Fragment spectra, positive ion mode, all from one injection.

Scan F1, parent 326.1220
[266.1004  100 C13H16NO5+; 308.1114  75 C15H18NO6+; 308.1481  36; 248.0904  35 C13H14NO4+; 290.1015  32; 280.1165  30 C14H18NO5+; 262.1053  21 C14H16NO4+; 308.1843  21; 212.1271  20 C11H18NO3+; 294.0961  19 C14H16NO6+; 252.1579  18; 280.1546  17; 276.0842  17 C14H14NO5+; 276.1221  17; 290.1373  14; 234.1108  13 C13H16NO3+; 258.1318  12; 206.0797  12 C11H12NO3+; 220.0955  11 C12H14NO3+; 266.1377  11; 294.1325  10; 248.1256  9 C14H18NO3+]
Call: Likely formula C15H19NO7 ([M+H]+, ion C15H20NO7+). This scan alone may not settle the call. Confidence 0.72. Observed at 3.4 min.

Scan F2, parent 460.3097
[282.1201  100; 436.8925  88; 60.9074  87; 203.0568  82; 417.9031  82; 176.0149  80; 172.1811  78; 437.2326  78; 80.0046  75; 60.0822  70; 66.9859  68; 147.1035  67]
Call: Tentative composition C20H46NO10+. This scan alone may not settle the call. Observed at 3.5 min.

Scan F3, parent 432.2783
[133.0849  100 C6H13O3+ (piece *CCOCCOCCO); 89.0589  87 C4H9O2+ (piece *CCOCCO); 177.1113  33 C8H17O4+ (piece *CCOCCOCCOCCO); 414.1606  28; 372.1443  14; 194.8873  11; 323.9804  10; 126.8325  10; 338.1443  10]
Call: Likely Nonaethylene glycol, OCCOCCOCCOCCOCCOCCOCCOCCOCCO (C18H38O10, [M+NH4]+). Class: Organooxygen compounds. Confidence 0.83. Observed at 3.5 min.
Candidates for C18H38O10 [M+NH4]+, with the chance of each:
  83% Nonaethylene glycol, OCCOCCOCCOCCOCCOCCOCCOCCOCCO
  17% other

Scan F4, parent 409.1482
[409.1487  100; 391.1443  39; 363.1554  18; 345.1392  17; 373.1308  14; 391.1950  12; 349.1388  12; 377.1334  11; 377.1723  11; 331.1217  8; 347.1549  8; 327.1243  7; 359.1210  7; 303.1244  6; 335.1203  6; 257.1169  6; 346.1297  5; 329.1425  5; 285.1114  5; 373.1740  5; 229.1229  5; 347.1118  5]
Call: The ion is C20H25O9+. This scan alone may not settle the call. Observed at 3.5 min.

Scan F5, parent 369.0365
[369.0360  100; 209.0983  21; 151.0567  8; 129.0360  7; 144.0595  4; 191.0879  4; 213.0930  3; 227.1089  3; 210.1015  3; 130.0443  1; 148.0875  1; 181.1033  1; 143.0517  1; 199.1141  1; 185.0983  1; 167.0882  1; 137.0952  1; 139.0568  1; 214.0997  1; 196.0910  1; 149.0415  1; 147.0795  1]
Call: Candidate ion formulas, none certain: C16H18O4PS2+ (score 0.41, explains 75%); C17H18ClO3S2+ (score 0.09, explains 75%). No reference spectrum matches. Observed at 3.8 min.

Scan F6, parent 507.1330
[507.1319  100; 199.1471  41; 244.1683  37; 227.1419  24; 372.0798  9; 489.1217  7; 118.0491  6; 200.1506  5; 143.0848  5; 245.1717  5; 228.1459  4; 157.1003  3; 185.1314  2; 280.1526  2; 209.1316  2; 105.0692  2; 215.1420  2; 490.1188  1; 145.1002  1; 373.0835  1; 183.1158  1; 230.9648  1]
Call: Precursor loses H2O to 489.1217. Low-mass fragments fit 157.1003 C12H13+, 143.0848 C11H11+, 118.0491 C4H8NO3+. No confident formula. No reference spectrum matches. Observed at 4.0 min.

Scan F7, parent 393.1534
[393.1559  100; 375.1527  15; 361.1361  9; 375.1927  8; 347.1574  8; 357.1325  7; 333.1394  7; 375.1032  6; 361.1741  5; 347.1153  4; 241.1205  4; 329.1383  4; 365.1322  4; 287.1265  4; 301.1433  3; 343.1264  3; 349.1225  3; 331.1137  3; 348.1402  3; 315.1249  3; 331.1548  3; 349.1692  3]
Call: No confident formula. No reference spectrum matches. Observed at 4.0 min.

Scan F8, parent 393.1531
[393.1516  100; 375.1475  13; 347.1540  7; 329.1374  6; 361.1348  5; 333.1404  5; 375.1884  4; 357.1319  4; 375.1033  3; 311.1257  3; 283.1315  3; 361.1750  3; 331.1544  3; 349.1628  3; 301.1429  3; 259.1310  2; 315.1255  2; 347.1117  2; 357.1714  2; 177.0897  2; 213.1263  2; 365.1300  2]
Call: The ion is C20H25O8+. This scan alone may not settle the call. Observed at 4.1 min.

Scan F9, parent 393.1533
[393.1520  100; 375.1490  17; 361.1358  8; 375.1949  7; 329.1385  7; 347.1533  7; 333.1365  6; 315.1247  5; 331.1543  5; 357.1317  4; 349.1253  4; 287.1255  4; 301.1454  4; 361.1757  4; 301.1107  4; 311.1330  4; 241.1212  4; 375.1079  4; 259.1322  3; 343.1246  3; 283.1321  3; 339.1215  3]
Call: The ion is C20H25O8+. This scan alone may not settle the call. Observed at 4.2 min.

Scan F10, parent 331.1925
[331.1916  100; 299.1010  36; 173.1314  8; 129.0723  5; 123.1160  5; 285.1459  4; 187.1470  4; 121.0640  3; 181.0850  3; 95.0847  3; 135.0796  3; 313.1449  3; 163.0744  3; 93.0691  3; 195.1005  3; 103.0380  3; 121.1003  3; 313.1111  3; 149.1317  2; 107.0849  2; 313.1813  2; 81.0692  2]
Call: Low-mass fragments fit 173.1314 C13H17+, 149.1317 C11H17+, 123.1160 C9H15+, 121.1003 C9H13+, 121.0640 C8H9O+, 107.0849 C8H11+, 103.0380 C4H7O3+, 95.0847 C7H11+, 93.0691 C7H9+, 81.0692 C6H9+. No confident formula. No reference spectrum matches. Observed at 4.2 min.

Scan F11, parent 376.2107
[376.2091  100 C21H30NO5+ precursor; 358.1989  3 C21H28NO4+; 206.1162  2 C12H16NO2+; 332.2177  1; 359.2008  1; 234.1468  1 C14H20NO2+]
Call: Likely formula C21H29NO5 ([M+H]+, ion C21H30NO5+). Confidence 0.78. Observed at 4.3 min.
Candidates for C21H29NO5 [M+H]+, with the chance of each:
  46% CCC1C2C(CCCN3C(C4CCC(=O)O4)CCC23)OC12C=C(C)C(=O)O2
  54% other

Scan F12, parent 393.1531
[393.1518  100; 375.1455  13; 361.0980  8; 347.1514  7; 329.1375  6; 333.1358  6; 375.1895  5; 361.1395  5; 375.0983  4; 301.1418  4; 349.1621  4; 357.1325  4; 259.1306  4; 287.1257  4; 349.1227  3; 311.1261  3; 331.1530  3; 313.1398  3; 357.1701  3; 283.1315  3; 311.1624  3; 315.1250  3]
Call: Likely formula C20H24O8 ([M+H]+, ion C20H25O8+). Observed at 4.4 min.

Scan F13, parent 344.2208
[344.2202  100 C21H30NO3+ precursor; 300.2305  19 C20H30NO+; 326.1407  1; 202.1588  1; 280.1896  1 C16H26NO3+; 177.1502  1; 282.2206  1; 274.1790  1; 298.1458  1; 316.1563  1; 149.0946  1]
Call: Tentative composition C21H30NO3+. Confidence 0.69. Observed at 4.5 min.
Candidates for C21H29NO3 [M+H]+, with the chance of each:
  10% CCc1cc(CCC2(C3CCCC3)CC(O)=CC(=O)O2)cc(CC)n1
  90% other

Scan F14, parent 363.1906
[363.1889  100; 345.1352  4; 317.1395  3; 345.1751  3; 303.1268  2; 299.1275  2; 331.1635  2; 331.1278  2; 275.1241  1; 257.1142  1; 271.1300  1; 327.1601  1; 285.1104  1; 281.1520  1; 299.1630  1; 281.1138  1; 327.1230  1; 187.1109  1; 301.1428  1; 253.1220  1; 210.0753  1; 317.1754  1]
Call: Precursor loses CH4O to 331.1635. No confident formula. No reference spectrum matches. Observed at 4.5 min.

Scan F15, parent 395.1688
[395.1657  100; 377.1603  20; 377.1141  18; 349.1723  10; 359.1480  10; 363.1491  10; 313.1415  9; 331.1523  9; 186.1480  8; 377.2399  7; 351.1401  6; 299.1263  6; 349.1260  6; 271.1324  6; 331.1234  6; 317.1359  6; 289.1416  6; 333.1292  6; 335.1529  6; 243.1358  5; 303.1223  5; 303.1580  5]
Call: The ion is C20H27O8+. This scan alone may not settle the call. Observed at 4.5 min.

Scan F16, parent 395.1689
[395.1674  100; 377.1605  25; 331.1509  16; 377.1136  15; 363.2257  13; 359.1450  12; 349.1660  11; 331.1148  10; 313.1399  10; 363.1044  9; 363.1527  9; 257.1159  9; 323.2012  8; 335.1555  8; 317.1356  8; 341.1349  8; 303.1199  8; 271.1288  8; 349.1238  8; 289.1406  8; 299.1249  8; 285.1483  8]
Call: Likely formula C20H26O8 ([M+H]+, ion C20H27O8+). Observed at 4.6 min.

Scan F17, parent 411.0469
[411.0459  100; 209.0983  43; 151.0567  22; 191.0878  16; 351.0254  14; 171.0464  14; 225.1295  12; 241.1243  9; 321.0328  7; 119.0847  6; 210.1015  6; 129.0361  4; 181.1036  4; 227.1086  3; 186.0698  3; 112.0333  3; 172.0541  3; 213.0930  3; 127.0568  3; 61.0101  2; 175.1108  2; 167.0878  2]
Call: Precursor loses C2H4O2 to 351.0254. Candidate ion formulas, none certain: C16H20BrN4O2S+ (score 0.67, explains 88%); C19H20ClO4S2+ (score 0.08, explains 84%). The first would be C16H19BrN4O2S as [M+H]+. Under C16H20BrN4O2S+: main product ions: 351.0254 C14H16BrN4S+, 321.0328 C13H14BrN4O+, 227.1086 C12H19O2S+, 213.0930 C11H17O2S+, 209.0983 C12H17OS+, 191.0878 C12H15S+, 181.1036 C11H17S+, 175.1108 C12H15O+, 171.0464 C8H11O2S+, 167.0878 C10H15S+, 151.0567 C9H11S+, 129.0361 C6H9OS+, 127.0568 C7H11S+, 119.0847 C9H11+, 61.0101 C2H5S+. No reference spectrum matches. Observed at 4.6 min.

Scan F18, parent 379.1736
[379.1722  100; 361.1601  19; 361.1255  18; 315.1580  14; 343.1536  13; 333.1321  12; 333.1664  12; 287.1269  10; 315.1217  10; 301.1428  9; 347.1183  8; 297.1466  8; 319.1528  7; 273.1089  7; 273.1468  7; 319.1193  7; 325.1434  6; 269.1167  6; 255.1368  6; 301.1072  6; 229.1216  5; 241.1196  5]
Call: Likely formula C20H26O7 ([M+H]+, ion C20H27O7+). Observed at 4.7 min.

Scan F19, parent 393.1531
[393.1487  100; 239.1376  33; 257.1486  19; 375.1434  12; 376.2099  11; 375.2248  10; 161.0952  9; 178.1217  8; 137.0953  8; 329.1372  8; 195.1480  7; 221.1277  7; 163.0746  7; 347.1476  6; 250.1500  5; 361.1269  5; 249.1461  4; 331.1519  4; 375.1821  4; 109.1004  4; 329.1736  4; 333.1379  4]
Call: Precursor loses CH4O to 361.1269, CH2O2 to 347.1476, CH2O2 + H2O to 329.1372. Low-mass fragments fit 137.0953 C9H13O+, 109.1004 C8H13+. No confident formula. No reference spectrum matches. Observed at 4.7 min.

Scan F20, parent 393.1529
[393.1495  100 C20H25O8+ precursor; 375.1388  12; 329.1372  9; 347.1490  8; 375.1843  7; 331.1506  6 C19H23O5+; 357.1311  5 C20H21O6+; 301.1422  5 C18H21O4+; 287.1262  5 C17H19O4+; 361.1319  5; 315.1212  5 C18H19O5+; 283.1300  5 C18H19O3+; 333.1339  4; 349.1609  4 C19H25O6+; 287.1615  4 C18H23O3+; 329.1728  4; 269.1158  3 C17H17O3+; 357.1688  3; 311.1259  3 C19H19O4+; 255.1364  3 C17H19O2+; 259.1306  3 C16H19O3+; 243.1359  3 C16H19O2+]
Call: Likely formula C20H24O8 ([M+H]+, ion C20H25O8+). Confidence 0.85. Observed at 4.8 min.

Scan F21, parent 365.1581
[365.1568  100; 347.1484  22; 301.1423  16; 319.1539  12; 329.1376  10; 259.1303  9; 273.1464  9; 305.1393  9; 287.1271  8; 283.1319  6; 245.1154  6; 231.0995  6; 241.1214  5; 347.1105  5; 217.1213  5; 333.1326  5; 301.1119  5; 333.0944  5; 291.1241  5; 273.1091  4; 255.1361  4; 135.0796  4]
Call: Likely formula C19H24O7 ([M+H]+, ion C19H25O7+). Observed at 4.8 min.

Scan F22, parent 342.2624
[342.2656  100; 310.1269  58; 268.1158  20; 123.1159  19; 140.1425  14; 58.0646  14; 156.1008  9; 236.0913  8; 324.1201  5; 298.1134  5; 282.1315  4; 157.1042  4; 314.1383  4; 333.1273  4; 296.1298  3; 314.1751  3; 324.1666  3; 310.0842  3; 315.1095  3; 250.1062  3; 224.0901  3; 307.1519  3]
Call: Low-mass fragments fit 156.1008 C8H14NO2+, 140.1425 C9H18N+, 123.1159 C9H15+, 58.0646 C3H8N+. No confident formula. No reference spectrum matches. Observed at 5.1 min.

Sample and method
Source given for the study: environmental samples
Instrument: LTQ Orbitrap Elite
Material: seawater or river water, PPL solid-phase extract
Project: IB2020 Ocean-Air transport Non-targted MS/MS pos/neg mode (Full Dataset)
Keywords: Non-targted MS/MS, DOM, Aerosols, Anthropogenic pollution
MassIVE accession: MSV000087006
